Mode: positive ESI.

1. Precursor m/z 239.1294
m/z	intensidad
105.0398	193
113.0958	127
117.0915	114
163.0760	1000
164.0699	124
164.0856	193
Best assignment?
C13H19O4+; most likely C13H18O4 as [M+H]+. No structure assigned. Likely class: Benzene and substituted derivatives. Retention time: 564 s.
Peak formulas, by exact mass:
- 163.0760 = C10H11O2+ loss of C3H8O2
- 117.0915 = C6H13O2+ loss of C7H6O2
- 113.0958 = C7H13O+ loss of C6H6O3

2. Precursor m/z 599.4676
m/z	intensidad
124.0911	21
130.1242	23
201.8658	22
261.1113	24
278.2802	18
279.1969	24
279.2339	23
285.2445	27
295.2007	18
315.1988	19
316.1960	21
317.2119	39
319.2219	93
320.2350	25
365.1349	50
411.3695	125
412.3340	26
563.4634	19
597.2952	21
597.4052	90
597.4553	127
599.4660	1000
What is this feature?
Best ion formula, uncertain: C38H63O5+. This scan alone may not settle the call. Retention time: 549 s.

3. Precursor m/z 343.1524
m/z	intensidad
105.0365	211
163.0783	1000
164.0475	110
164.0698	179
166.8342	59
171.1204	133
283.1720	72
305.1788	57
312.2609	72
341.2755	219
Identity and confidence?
The ion is C20H23O5+. This scan alone may not settle the call. Some main peaks are unassigned, so the spectrum may be mixed. Retention time: 528 s.

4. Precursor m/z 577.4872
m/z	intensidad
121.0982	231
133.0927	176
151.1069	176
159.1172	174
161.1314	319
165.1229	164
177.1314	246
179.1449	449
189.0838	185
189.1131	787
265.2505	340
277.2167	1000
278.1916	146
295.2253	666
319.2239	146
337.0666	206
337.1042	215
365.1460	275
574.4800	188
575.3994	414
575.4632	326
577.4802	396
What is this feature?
Best ion formula, uncertain: C36H65O5+. This scan alone may not settle the call. Retention time: 559 s.

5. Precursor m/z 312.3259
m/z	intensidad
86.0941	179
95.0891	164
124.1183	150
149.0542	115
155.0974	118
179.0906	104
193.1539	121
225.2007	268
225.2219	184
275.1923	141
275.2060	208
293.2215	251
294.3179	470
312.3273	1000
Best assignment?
Best ion formula, uncertain: C20H42NO+. Retention time: 538 s.

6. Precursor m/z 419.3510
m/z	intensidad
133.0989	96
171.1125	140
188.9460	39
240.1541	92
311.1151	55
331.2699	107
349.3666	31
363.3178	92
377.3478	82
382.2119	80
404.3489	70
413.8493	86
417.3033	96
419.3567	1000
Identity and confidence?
Best ion formula, uncertain: C27H47O3+. This scan alone may not settle the call. Retention time: 534 s.

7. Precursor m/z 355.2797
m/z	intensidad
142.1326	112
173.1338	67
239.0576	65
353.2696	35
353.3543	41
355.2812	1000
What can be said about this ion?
Best ion formula, uncertain: C21H39O4+. This scan alone may not settle the call. Retention time: 562 s.

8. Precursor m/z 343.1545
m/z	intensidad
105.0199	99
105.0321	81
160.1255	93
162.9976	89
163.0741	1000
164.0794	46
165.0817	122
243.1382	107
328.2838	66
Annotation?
[M+H]+ of C20H22O5; probably Di(propylene glycol) dibenzoate, CC(COCC(C)OC(=O)c1ccccc1)OC(=O)c1ccccc1 or a near isomer. Likely class: Benzene and substituted derivatives. This scan alone may not settle the call. Retention time: 527 s.
Peak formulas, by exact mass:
- 243.1382 = C16H19O2+ loss of C4H4O3
- 163.0741 = C10H11O2+ loss of C10H12O3
- 105.0321 = C7H5O+
- 105.0199 = C3H5O4+
Possible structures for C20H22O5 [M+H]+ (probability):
- 0.39 Di(propylene glycol) dibenzoate, CC(COCC(C)OC(=O)c1ccccc1)OC(=O)c1ccccc1
- 0.09 2-(2-benzoyloxypropoxy)propyl benzoate, CC(COC(=O)c1ccccc1)OCC(C)OC(=O)c1ccccc1
- 0.08 3-(3-benzoyloxypropoxy)propyl benzoate, O=C(OCCCOCCCOC(=O)c1ccccc1)c1ccccc1
- 0.07 2-(1-benzoyloxypropan-2-yloxy)propyl benzoate, CC(COC(=O)c1ccccc1)OC(C)COC(=O)c1ccccc1
- 0.37 something else

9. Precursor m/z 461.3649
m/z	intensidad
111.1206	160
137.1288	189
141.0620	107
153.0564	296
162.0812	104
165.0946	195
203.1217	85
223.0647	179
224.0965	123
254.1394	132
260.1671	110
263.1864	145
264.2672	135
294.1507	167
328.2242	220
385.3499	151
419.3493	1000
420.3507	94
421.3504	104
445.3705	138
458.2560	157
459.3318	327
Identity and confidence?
Best ion formula, uncertain: C29H49O4+. This spectrum alone may not be enough to confirm it. Retention time: 527 s.

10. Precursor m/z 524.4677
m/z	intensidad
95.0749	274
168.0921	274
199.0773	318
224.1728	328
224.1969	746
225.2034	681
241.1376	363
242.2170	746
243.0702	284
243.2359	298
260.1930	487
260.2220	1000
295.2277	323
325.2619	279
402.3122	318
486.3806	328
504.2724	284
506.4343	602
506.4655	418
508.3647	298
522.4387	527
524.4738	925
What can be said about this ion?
The ion is C32H62NO4+. This scan alone may not settle the call. Retention time: 528 s.

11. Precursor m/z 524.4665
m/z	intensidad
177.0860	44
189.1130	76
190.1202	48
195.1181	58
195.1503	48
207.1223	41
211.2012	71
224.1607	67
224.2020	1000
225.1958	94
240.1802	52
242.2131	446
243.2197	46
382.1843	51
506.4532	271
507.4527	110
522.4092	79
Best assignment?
Likely the lipid Cer 32:2;O3 (C32H61NO4, [M+H]+). Retention time: 537 s.
Peak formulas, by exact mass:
- 506.4532 = C32H60NO3+ loss of H2O
- 242.2131 = C14H28NO2+
- 224.2020 = C14H26NO+
- 195.1181 = C15H15+
- 189.1130 = C9H17O4+

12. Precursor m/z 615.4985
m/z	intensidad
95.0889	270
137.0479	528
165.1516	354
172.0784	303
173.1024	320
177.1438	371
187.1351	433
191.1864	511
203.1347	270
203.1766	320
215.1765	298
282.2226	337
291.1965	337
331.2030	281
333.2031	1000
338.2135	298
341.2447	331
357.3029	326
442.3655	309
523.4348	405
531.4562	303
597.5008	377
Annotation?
Best ion formula, uncertain: C39H67O5+. This scan alone may not settle the call. Retention time: 537 s.

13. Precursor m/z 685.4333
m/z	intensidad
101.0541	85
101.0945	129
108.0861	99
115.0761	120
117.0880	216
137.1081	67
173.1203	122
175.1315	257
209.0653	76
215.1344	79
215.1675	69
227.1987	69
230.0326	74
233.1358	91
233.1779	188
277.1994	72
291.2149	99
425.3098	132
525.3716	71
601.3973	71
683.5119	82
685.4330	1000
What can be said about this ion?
Best ion formula, uncertain: C42H63NaO4P+. Another ion of the same compound would help confirm this. Retention time: 527 s.

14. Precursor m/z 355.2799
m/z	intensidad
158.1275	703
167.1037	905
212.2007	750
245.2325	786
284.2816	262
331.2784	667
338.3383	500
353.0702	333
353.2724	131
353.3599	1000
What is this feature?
Best ion formula, uncertain: C21H39O4+. This scan alone may not settle the call. Retention time: 530 s.

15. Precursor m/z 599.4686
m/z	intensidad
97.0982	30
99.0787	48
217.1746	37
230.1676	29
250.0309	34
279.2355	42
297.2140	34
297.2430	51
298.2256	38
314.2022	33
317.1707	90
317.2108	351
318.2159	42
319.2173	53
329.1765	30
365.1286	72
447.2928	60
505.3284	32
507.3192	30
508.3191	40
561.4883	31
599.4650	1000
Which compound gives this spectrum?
Best ion formula, uncertain: C38H63O5+. This scan alone may not settle the call. Retention time: 563 s.

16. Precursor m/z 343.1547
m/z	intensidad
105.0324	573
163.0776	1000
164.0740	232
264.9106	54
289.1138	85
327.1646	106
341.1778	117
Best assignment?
The ion is C20H23O5+. This scan alone may not settle the call. Some main peaks are unassigned, so the spectrum may be mixed. Retention time: 563 s.

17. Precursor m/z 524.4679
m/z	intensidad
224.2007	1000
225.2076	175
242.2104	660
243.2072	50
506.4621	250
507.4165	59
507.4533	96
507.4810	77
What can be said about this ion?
The ion is C32H62NO4+. Retention time: 534 s.
Peak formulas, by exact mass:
- 506.4621 = C32H60NO3+ loss of H2O
- 242.2104 = C14H28NO2+
- 224.2007 = C14H26NO+

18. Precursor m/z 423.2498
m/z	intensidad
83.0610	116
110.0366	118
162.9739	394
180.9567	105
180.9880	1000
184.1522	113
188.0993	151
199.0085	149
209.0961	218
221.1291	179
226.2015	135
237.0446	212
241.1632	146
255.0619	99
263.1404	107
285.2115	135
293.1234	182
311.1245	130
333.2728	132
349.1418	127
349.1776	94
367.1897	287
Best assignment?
Best ion formula, uncertain: C20H40O7P+. This scan alone may not settle the call. Retention time: 551 s.

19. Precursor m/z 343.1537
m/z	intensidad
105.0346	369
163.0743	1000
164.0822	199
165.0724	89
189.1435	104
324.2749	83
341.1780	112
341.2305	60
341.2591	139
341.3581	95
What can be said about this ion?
[M+H]+ of C20H22O5; a weak lead is Di(propylene glycol) dibenzoate, CC(COCC(C)OC(=O)c1ccccc1)OC(=O)c1ccccc1 or something close to it. This scan alone may not settle the call. Retention time: 531 s.
Peak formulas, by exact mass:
- 163.0743 = C10H11O2+ loss of C10H12O3
- 105.0346 = C7H5O+
Possible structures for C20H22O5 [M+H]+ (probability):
- 0.18 Di(propylene glycol) dibenzoate, CC(COCC(C)OC(=O)c1ccccc1)OC(=O)c1ccccc1
- 0.05 2-(2-benzoyloxypropoxy)propyl benzoate, CC(COC(=O)c1ccccc1)OCC(C)OC(=O)c1ccccc1
- 0.05 3-(3-benzoyloxypropoxy)propyl benzoate, O=C(OCCCOCCCOC(=O)c1ccccc1)c1ccccc1
- 0.03 2-(1-benzoyloxypropan-2-yloxy)propyl benzoate, CC(COC(=O)c1ccccc1)OC(C)COC(=O)c1ccccc1
- 0.69 something else

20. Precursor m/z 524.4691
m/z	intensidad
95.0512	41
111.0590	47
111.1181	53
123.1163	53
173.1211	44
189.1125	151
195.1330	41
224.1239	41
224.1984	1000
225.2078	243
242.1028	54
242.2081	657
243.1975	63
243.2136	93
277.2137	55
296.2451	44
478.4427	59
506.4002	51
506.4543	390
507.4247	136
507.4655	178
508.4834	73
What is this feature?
Best ion formula, uncertain: C32H62NO4+. Some main peaks are unassigned, so the spectrum may be mixed. Retention time: 535 s.

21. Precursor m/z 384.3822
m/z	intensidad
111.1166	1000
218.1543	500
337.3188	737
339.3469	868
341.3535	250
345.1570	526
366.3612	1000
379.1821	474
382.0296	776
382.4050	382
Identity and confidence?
Best ion formula, uncertain: C24H50NO2+. This scan alone may not settle the call. Retention time: 537 s.

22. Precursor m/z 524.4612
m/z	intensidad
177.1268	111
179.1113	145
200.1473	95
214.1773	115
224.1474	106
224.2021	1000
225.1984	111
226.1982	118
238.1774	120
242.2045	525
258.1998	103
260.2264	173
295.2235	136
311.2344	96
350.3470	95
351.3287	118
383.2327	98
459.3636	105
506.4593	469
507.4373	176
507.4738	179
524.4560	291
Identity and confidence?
A weak lead: Cer 32:2;O3, C32H61NO4, [M+H]+. This scan alone may not settle the call. Retention time: 539 s.
Peak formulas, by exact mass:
- 507.4373 = C32H59O4+ loss of NH3
- 506.4593 = C32H60NO3+ loss of H2O
- 351.3287 = C23H43O2+ loss of C9H19NO2
- 224.2021 = C14H26NO+
- 177.1268 = C12H17O+

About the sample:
Organism or sample type: Homo sapiens
MS platform: maXis
Preparation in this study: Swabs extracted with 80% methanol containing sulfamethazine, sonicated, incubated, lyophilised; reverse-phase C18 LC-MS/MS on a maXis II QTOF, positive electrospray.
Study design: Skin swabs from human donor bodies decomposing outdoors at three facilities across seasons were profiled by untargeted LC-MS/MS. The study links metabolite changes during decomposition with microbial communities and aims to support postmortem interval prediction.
Extract: 80% methanol
Material: skin swab
Treatment: decomposition of donor body outdoors
Clinical group: deceased
Method: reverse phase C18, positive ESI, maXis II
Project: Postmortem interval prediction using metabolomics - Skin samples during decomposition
